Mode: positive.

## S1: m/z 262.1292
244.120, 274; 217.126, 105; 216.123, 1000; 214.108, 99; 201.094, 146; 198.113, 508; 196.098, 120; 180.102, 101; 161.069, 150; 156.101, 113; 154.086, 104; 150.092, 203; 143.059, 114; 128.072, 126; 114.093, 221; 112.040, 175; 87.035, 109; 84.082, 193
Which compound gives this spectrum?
Ion formula C11H20NO6+; adduct and structure open. RT = 19 s

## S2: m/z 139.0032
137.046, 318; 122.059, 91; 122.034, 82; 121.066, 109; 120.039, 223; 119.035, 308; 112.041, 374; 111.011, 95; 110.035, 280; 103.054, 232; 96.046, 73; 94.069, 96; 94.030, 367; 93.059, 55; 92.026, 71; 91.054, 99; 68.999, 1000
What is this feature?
Tentative composition C6H3O4+. The call may need more than this one scan. Some main peaks are unassigned, so the spectrum may be mixed. RT = 21 s

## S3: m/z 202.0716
157.071, 92; 156.066, 918 [C7H10NO3+]; 129.072, 42; 128.072, 569 [C6H10NO2+]; 114.056, 36; 113.023, 34; 110.061, 490 [C6H8NO+]; 102.093, 63 [C5H12NO+]; 85.050, 55; 84.046, 1000 [C4H6NO+]; 83.069, 47; 82.066, 951 [C5H8N+]
What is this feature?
Tentative composition C8H12NO5+. (p = 0.89). RT = 24 s.
Structure candidates for C8H11NO5 [M+H]+, most likely first: 1-(1-carboxyethyl)-5-oxopyrrolidine-2-carboxylic acid, CC(C(=O)O)N1C(=O)CCC1C(=O)O: 16% | 1-(1-carboxyethyl)-5-oxopyrrolidine-3-carboxylic acid, CC(C(=O)O)N1CC(C(=O)O)CC1=O: 8% | none of these: 76%

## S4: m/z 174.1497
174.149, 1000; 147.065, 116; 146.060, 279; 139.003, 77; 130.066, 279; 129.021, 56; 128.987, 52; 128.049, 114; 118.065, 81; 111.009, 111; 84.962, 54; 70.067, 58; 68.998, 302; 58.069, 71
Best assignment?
Tentative composition C9H20NO2+. A better scan would help confirm this. RT = 27 s

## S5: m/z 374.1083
341.173, 125; 293.148, 102; 216.124, 344; 212.093, 336 [C10H14NO4+]; 198.076, 814 [C9H12NO4+]; 192.065, 94; 180.066, 211 [C9H10NO3+]; 175.039, 264; 146.059, 88; 144.105, 88; 141.019, 137 [C6H5O4+]; 126.057, 123 [C6H8NO2+]; 125.041, 114; 124.040, 1000 [C6H6NO2+]; 120.083, 96; 116.073, 84; 110.060, 76 [C6H8NO+]; 106.030, 263 [C6H4NO+]
Which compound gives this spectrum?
Likely formula C15H19NO10 ([M+H]+, ion C15H20NO10+). (p = 0.89). RT = 36 s.
Structure candidates for C15H19NO10 [M+H]+, most likely first: O=C(OCC(O)COC1OC(C(=O)O)C(O)C(O)C1O)c1cccnc1 (in silico): 16% | O=C(OCC(CO)OC1OC(C(=O)O)C(O)C(O)C1O)c1cccnc1 (in silico): 7% | none of these: 77%

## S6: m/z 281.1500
281.150, 1000 [precursor]; 236.150, 95; 235.144, 646; 176.071, 222; 158.061, 33; 148.076, 126 [C9H10NO+]; 147.044, 114; 136.064, 31; 135.064, 55; 134.061, 788 [C8H8NO+]; 133.065, 137 [C9H9O+]; 131.050, 38 [C9H7O+]; 130.066, 37 [C9H8N+]; 121.064, 51; 120.082, 29; 107.050, 163 [C7H7O+]; 105.071, 72 [C8H9+]
Which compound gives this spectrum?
Tentative composition C14H21N2O4+. (p = 0.90). RT = 40 s.
Structure candidates for C14H20N2O4 [M+H]+, most likely first: CCC(C)C(N=Cc1c(CO)cnc(C)c1O)C(=O)O: 17% | Val-Tyr, CC(C)C(N)C(=O)NC(Cc1ccc(O)cc1)C(=O)O: 3% | none of these: 80%

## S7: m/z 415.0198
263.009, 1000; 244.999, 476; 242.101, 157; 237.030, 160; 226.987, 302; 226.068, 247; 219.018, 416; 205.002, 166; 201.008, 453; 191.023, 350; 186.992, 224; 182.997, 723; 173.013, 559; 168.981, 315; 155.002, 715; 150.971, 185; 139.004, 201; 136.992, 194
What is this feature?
Likely metal adduct ion. (p = 0.69). RT = 44 s

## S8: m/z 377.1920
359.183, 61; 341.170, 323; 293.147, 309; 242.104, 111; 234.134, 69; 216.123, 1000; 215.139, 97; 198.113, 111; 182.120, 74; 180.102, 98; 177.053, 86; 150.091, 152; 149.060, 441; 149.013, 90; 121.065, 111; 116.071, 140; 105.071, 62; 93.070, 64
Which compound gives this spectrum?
Likely formula C16H28N2O8 ([M+H]+, ion C16H29N2O8+). RT = 50 s

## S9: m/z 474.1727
471.118, 38; 346.132, 256; 345.132, 1000 [C15H17N6O4+]; 328.127, 83; 327.123, 568 [C15H15N6O3+]; 318.087, 35; 302.129, 76; 284.115, 235; 259.120, 92; 219.019, 46; 216.122, 35; 216.089, 43; 163.040, 39; 132.046, 59 [C8H6NO+]
What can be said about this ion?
Likely Folinic acid, Nc1nc(=O)c2c([nH]1)NCC(CNc1ccc(C(=O)NC(CCC(=O)O)C(=O)O)cc1)N2C=O (C20H23N7O7, [M+H]+). (p = 0.74). RT = 76 s.
Structure candidates for C20H23N7O7 [M+H]+, most likely first: Folinic acid, Nc1nc(=O)c2c([nH]1)NCC(CNc1ccc(C(=O)NC(CCC(=O)O)C(=O)O)cc1)N2C=O: 74% | CN1C(=O)c2nc(N)nc(=O)n2CC1CNc1ccc(C(=O)NC(CCC(=O)O)C(=O)O)cc1: 5% | 10-Formyltetrahydrofolate, Nc1nc2c(c(=O)[nH]1)NC(CN(C=O)c1ccc(C(=O)NC(CCC(=O)O)C(=O)O)cc1)CN2: 3% | none of these: 18%

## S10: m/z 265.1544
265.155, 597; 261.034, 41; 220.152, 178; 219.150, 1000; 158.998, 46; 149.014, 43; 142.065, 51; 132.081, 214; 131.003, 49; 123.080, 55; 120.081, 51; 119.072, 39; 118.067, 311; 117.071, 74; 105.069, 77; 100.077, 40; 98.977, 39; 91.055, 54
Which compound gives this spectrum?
Losses from the precursor: CH2O2 to 219.150. Small ions: 132.081 C9H10N+, 117.071 C9H9+, 91.055 C7H7+. No confident formula. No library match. RT = 132 s

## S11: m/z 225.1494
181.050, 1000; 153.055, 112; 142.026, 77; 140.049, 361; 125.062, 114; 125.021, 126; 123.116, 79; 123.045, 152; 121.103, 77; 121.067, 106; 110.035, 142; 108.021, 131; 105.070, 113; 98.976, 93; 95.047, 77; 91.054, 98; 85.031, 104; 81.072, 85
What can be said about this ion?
Tentative composition C13H21O3+. The call may need more than this one scan. Some main peaks are unassigned, so the spectrum may be mixed. RT = 168 s

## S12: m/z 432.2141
432.213, 369 [precursor]; 370.134, 78; 331.149, 179; 296.200, 142 [C15H26N3O3+]; 279.172, 72 [C15H23N2O3+]; 269.042, 73; 222.112, 104; 208.097, 473 [C11H14NO3+]; 195.088, 80 [C7H15O6+]; 194.081, 618; 177.051, 92 [C5H9N2O5+]; 151.040, 420 [C8H7O3+]; 147.045, 216 [C9H7O2+]; 137.024, 260 [C7H5O3+]; 127.039, 1000; 124.039, 78 [C6H6NO2+]; 109.028, 101 [C4H3N3O+•]; 99.044, 125 [C5H7O2+]
What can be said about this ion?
Likely formula C22H29N3O6 ([M+H]+, ion C22H30N3O6+). (p = 0.89). RT = 170 s.
Structure candidates for C22H29N3O6 [M+H]+, most likely first: COc1ccc(O)c(C(=O)NCCCNCCCCNC(=O)c2cc(O)ccc2O)c1 (in silico): 5% | COc1cccc(C(=O)NCCCCNCCCNC(=O)c2cccc(O)c2O)c1O (in silico): 4% | COc1cccc(C(=O)NCCCNCCCCNC(=O)c2cccc(O)c2O)c1O (in silico): 3% | none of these: 88%

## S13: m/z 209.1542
149.096, 564 [C10H13O+]; 145.101, 248 [C11H13+]; 133.102, 618 [C10H13+]; 131.086, 952 [C10H11+]; 129.071, 227 [C10H9+]; 125.096, 259 [C8H13O+]; 121.102, 381 [C9H13+]; 119.087, 347 [C9H11+]; 109.103, 302; 109.067, 1000; 107.086, 876 [C8H11+]; 105.072, 558; 95.087, 276 [C7H11+]; 95.050, 489 [C6H7O+]; 93.071, 429 [C7H9+]; 91.056, 687 [C7H7+]; 81.070, 322 [C6H9+]; 79.056, 617
Annotation?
Likely formula C13H20O2 ([M+H]+, ion C13H21O2+). (p = 0.85). RT = 176 s

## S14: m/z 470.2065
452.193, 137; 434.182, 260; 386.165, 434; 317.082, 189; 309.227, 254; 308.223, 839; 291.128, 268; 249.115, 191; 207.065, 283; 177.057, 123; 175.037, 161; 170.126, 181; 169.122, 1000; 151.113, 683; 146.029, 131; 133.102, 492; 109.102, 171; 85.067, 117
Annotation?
Small ions: 151.113 C10H15O+, 133.102 C10H13+, 109.102 C8H13+. No confident formula. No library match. RT = 178 s

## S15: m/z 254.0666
147.044, 33; 146.061, 32; 121.049, 108; 120.081, 145 [C8H10N+]; 120.045, 1000 [C7H6NO+]; 92.050, 227 [C6H6N+]
Which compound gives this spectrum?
Likely formula C11H11NO6 ([M+H]+, ion C11H12NO6+). (p = 0.78). RT = 179 s

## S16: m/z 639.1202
480.086, 69; 479.082, 436; 304.054, 135; 303.050, 1000 [C15H11O7+]; 288.059, 62; 287.055, 328
Identity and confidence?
Likely formula C27H26O18 ([M+H]+, ion C27H27O18+). (p = 0.75). RT = 186 s

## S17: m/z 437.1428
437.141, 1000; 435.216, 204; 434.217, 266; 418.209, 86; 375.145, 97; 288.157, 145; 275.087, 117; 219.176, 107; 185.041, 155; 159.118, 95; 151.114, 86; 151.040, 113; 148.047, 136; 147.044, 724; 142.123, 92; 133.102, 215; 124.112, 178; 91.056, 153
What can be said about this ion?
Small ions: 159.118 C12H15+, 133.102 C10H13+, 91.056 C7H7+. No confident formula. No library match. RT = 191 s

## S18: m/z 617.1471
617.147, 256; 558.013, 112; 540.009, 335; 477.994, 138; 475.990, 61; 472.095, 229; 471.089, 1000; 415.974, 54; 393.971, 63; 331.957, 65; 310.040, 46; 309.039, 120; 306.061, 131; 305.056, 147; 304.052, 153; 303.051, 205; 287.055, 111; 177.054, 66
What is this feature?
Likely formula C27H30O15 ([M+Na]+, ion C27H30NaO15+). RT = 200 s

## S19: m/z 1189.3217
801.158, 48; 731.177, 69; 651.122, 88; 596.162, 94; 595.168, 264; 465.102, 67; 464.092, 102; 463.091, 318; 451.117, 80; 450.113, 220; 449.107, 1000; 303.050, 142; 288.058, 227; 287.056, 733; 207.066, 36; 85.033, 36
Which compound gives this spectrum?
Ion formula C54H61O30+; adduct and structure open. RT = 204 s

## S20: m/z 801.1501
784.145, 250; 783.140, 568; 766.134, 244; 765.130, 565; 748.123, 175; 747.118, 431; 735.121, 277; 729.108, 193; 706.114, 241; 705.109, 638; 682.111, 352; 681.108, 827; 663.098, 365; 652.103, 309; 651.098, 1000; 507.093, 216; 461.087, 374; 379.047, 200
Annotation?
Losses from the precursor: H2O to 783.140, 2 H2O to 765.130. No confident formula. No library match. RT = 205 s

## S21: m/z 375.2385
201.057, 72; 195.176, 135 [C13H23O+]; 195.138, 69 [C12H19O2+]; 178.167, 121; 177.165, 1000 [C13H21+]; 177.127, 69; 161.058, 70; 149.133, 73 [C11H17+]; 148.040, 64; 137.135, 64; 137.060, 76 [C8H9O2+]; 135.117, 170 [C10H15+]; 133.102, 73 [C10H13+]; 130.067, 75; 121.102, 407 [C9H13+]; 111.082, 68 [C7H11O+]; 107.086, 198 [C8H11+]; 95.086, 94 [C7H11+]
Best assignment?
[M+H]+ of C19H34O7; a weak lead is Tsangane L 3-glucoside, CC1=C(CCC(C)O)C(C)(C)CC(OC2OC(CO)C(O)C(O)C2O)C1 or something close to it. (p = 0.62). RT = 211 s.
Structure candidates for C19H34O7 [M+H]+, most likely first: Tsangane L 3-glucoside, CC1=C(CCC(C)O)C(C)(C)CC(OC2OC(CO)C(O)C(O)C2O)C1: 32% | CC1=C(CCC(C)OC2OC(CO)C(O)C(O)C2O)C(C)(C)CC(O)C1: 12% | none of these: 56%

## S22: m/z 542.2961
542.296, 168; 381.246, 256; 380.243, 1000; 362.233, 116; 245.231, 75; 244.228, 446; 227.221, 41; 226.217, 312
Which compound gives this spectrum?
Losses from the precursor: C6H10O5 to 380.243, C6H12O6 to 362.233. No confident formula. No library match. RT = 214 s

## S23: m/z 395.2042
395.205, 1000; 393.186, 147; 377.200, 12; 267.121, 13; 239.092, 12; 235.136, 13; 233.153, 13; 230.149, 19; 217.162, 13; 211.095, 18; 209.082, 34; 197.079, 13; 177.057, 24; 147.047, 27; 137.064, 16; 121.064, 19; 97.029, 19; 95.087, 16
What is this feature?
Ion formula C19H32NaO7+; adduct and structure open. Another ion of the same compound would help confirm this. RT = 217 s

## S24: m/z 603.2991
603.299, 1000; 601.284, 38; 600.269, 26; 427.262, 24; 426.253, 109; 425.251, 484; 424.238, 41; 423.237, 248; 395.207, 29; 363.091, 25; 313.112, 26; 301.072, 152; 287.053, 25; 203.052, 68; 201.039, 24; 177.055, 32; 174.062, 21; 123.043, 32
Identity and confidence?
Ion formula C27H48NaO13+; adduct and structure open. A better scan would help confirm this. RT = 217 s

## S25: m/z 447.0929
331.080, 34; 301.070, 36; 288.060, 37; 287.057, 272 [C15H11O6+]; 285.076, 96 [C16H13O5+]; 275.158, 37; 273.070, 54; 272.062, 167; 271.061, 1000 [C15H11O5+]; 147.044, 40 [C9H7O2+]; 137.061, 42 [C8H9O2+]; 118.086, 57
Which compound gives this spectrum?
Likely apigenin-7-O-glucuronide, O=C(O)C1OC(Oc2cc(O)c3c(=O)cc(-c4ccc(O)cc4)oc3c2)C(O)C(O)C1O or a close isomer (C21H18O11, [M+H]+). (p = 0.72). RT = 221 s.
Structure candidates for C21H18O11 [M+H]+, most likely first: apigenin-7-O-glucuronide, O=C(O)C1OC(Oc2cc(O)c3c(=O)cc(-c4ccc(O)cc4)oc3c2)C(O)C(O)C1O: 17% | baicalin, O=C(O)C1OC(Oc2cc3oc(-c4ccccc4)cc(=O)c3c(O)c2O)C(O)C(O)C1O: 8% | none of these: 75%

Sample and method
Organism: Ceratotherium simum simum
Mass spectrometer: maXis
Study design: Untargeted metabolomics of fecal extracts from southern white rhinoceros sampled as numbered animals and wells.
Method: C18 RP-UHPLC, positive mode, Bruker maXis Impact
Extract: methanol
Material: feces
Data set: SD Zoo - TheWilds - Maxis
